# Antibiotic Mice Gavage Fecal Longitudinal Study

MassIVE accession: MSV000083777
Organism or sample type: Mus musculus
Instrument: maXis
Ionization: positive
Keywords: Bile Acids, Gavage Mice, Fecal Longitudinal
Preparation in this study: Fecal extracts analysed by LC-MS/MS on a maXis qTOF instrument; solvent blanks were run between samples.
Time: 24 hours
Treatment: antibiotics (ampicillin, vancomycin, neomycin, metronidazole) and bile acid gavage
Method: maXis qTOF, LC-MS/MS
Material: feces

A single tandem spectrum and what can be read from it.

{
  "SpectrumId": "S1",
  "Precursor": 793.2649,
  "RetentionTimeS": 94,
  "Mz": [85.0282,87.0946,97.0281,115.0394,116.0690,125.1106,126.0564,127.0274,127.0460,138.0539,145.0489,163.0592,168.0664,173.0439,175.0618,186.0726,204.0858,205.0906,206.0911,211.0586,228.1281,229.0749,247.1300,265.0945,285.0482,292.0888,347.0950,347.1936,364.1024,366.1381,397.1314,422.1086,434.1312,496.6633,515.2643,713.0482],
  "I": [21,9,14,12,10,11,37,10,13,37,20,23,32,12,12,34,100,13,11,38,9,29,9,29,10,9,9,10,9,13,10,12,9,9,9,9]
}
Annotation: Low-mass fragments fit 115.0394 C5H7O3+, 97.0281 C5H5O2+, 85.0282 C4H5O2+.
